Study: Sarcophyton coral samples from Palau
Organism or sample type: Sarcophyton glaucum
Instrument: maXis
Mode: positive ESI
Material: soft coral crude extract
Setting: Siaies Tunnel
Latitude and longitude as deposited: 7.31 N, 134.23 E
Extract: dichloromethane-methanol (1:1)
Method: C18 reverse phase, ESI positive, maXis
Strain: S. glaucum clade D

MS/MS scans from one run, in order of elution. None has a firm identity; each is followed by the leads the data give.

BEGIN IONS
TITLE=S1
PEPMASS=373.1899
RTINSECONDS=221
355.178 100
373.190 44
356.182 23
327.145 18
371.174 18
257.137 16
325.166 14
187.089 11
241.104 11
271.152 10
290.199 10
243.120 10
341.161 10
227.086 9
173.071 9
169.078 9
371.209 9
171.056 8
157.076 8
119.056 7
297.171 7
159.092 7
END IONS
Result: Precursor loses H2O to 355.178. Fragments with one fitting formula: 159.092 C10H11N2+, 157.076 C10H9N2+.

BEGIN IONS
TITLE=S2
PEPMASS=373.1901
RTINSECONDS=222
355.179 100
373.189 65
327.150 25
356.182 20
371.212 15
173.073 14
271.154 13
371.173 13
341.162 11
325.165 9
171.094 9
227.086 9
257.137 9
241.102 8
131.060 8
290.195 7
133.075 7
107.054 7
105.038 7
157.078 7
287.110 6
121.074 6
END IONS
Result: Precursor loses H2O to 355.179. Fragments with one fitting formula: 131.060 C8H7N2+.

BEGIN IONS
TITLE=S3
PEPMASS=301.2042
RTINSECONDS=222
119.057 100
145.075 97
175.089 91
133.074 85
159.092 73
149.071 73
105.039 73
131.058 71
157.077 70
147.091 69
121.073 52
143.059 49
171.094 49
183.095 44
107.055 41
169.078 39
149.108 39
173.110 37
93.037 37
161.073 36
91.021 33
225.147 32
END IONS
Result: Fragments with one fitting formula: 159.092 C10H11N2+, 157.077 C10H9N2+, 149.108 C9H13N2+. Often a marker: 159.092 (tryptophan immonium); isomers are possible.

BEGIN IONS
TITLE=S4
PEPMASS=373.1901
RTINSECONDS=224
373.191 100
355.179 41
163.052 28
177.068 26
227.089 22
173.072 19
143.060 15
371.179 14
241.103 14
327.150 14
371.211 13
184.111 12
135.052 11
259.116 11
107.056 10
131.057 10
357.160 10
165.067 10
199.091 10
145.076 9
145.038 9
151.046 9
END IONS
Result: Precursor loses H2O to 355.179. Fragments with one fitting formula: 145.076 C9H9N2+, 143.060 C9H7N2+.

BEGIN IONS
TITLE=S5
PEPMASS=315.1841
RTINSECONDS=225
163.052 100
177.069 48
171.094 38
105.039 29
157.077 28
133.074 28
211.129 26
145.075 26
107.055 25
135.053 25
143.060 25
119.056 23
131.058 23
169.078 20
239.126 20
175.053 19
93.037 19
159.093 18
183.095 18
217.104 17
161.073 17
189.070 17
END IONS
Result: Fragments with one fitting formula: 145.075 C9H9N2+, 143.060 C9H7N2+.

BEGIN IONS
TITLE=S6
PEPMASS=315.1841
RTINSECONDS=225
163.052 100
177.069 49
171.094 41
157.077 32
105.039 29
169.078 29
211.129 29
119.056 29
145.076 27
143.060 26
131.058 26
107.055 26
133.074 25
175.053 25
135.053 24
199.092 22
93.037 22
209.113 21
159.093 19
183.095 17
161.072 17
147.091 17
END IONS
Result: Fragments with one fitting formula: 147.091 C9H11N2+, 145.076 C9H9N2+, 143.060 C9H7N2+.

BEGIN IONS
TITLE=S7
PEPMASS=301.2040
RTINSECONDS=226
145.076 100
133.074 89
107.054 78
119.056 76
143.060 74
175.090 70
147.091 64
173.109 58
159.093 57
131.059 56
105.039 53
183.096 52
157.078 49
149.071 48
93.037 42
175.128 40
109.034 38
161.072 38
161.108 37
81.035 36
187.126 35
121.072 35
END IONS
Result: Unassigned.

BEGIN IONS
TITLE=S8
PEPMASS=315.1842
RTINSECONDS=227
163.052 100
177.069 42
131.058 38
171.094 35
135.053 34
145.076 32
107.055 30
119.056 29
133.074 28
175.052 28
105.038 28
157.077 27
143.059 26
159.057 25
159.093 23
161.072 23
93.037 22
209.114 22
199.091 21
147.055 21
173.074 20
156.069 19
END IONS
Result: Fragments with one fitting formula: 145.076 C9H9N2+.

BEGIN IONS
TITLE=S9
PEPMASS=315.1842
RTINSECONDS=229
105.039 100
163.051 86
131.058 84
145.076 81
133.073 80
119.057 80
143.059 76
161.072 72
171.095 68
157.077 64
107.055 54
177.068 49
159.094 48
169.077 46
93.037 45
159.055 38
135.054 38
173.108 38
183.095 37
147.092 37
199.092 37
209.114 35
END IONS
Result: Fragments with one fitting formula: 147.092 C9H11N2+, 145.076 C9H9N2+.

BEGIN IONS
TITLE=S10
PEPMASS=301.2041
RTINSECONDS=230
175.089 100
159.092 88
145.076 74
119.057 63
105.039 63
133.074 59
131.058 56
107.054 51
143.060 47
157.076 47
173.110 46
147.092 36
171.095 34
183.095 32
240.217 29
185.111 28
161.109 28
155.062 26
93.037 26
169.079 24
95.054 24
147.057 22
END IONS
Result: Fragments with one fitting formula: 157.076 C10H9N2+, 145.076 C9H9N2+.

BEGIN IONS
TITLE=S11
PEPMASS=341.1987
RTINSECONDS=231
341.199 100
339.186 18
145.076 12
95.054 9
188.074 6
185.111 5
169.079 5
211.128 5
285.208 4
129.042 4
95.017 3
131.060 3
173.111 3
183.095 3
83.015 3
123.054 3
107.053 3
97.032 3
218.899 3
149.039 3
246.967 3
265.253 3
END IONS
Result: Fragments with one fitting formula: 145.076 C9H9N2+, 131.060 C8H7N2+.

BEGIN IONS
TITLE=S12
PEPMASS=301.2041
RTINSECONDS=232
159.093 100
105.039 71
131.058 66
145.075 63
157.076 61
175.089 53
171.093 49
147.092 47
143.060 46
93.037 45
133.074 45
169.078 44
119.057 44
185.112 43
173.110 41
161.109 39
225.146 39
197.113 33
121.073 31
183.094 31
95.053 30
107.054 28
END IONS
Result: Fragments with one fitting formula: 157.076 C10H9N2+, 147.092 C9H11N2+, 143.060 C9H7N2+.

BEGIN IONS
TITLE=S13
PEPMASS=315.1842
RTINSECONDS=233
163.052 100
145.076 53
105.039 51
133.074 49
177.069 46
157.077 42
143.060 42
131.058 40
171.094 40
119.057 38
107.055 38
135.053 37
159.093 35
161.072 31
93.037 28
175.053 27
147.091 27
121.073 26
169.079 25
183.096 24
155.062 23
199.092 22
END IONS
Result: Fragments with one fitting formula: 147.091 C9H11N2+, 145.076 C9H9N2+, 143.060 C9H7N2+.

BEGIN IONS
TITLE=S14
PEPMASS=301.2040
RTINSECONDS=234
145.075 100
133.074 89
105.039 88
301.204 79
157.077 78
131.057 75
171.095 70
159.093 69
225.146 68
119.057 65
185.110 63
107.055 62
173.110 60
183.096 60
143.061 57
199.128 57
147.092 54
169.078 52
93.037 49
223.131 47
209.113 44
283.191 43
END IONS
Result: Fragments with one fitting formula: 147.092 C9H11N2+, 143.061 C9H7N2+.

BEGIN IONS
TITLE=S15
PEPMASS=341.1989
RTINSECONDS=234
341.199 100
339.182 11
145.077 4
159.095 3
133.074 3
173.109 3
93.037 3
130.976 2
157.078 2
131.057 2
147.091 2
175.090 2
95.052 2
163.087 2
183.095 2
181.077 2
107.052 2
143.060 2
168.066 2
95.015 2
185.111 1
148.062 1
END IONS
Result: Fragments with one fitting formula: 143.060 C9H7N2+.

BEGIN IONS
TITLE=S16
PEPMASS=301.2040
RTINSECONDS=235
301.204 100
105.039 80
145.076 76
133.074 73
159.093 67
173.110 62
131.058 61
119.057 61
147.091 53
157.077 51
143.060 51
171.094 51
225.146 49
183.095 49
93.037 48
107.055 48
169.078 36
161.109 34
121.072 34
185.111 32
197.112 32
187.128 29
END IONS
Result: Fragments with one fitting formula: 145.076 C9H9N2+, 143.060 C9H7N2+.

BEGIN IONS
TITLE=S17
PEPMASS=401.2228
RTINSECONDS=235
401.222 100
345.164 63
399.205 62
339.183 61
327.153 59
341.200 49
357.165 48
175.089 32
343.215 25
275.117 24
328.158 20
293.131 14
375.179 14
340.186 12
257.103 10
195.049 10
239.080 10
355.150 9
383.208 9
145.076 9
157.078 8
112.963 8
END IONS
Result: Precursor loses C2H4O2 to 341.200. Fragments with one fitting formula: 145.076 C9H9N2+.

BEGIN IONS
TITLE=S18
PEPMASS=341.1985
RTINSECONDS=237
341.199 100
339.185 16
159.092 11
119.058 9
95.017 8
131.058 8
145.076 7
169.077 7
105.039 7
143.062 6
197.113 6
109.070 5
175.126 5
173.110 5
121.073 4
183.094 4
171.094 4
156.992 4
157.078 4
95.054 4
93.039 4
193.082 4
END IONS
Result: Fragments with one fitting formula: 159.092 C10H11N2+, 145.076 C9H9N2+. Often a marker: 159.092 (tryptophan immonium); isomers are possible.

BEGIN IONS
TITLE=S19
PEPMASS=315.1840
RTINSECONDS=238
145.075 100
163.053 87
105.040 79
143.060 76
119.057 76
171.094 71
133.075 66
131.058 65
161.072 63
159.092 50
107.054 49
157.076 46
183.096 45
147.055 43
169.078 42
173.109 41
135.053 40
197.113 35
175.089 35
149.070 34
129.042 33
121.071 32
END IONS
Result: Fragments with one fitting formula: 159.092 C10H11N2+, 157.076 C10H9N2+, 133.075 C8H9N2+. Often a marker: 159.092 (tryptophan immonium); isomers are possible.

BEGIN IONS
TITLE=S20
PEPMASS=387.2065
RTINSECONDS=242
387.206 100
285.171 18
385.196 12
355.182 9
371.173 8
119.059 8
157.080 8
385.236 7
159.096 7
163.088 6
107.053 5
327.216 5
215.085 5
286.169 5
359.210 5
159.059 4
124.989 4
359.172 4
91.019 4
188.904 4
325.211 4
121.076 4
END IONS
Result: Precursor loses CO to 359.210. Fragments with one fitting formula: 121.076 C7H9N2+.

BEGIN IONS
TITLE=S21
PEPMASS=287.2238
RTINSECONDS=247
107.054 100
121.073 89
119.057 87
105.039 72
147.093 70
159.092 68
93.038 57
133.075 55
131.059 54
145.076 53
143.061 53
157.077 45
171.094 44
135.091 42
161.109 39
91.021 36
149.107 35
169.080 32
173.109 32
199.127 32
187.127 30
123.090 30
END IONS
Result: Fragments with one fitting formula: 159.092 C10H11N2+, 149.107 C9H13N2+, 145.076 C9H9N2+, 143.061 C9H7N2+. Often a marker: 159.092 (tryptophan immonium); isomers are possible.

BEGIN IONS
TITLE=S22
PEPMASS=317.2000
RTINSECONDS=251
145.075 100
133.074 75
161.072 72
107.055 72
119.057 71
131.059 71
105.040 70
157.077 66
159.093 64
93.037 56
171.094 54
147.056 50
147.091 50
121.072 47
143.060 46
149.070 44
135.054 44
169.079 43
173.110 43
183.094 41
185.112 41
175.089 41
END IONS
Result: Fragments with one fitting formula: 147.091 C9H11N2+, 143.060 C9H7N2+.
